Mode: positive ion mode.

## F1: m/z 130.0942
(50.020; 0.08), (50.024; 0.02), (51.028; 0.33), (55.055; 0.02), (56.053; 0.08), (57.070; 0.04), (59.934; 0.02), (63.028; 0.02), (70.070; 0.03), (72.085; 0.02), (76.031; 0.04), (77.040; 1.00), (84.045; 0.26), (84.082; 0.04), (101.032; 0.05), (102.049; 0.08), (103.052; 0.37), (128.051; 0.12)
No confident match or formula. RT = 2324 s

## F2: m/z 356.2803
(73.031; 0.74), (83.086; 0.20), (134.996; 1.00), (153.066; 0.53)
Tentative composition C20H38NO4+. RT = 2324 s

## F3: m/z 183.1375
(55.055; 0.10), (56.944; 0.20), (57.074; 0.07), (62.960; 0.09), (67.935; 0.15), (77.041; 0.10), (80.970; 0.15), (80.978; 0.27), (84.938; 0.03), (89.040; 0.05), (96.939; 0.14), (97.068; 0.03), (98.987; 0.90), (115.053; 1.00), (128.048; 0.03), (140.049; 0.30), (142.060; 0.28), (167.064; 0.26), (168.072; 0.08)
Small ions: 55.055 C4H7+. RT = 2324 s

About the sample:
Source given for the study: vinegar
Instrument: Agilent 5977B,  TripleTOF5600
Material: commercial vinegar
Data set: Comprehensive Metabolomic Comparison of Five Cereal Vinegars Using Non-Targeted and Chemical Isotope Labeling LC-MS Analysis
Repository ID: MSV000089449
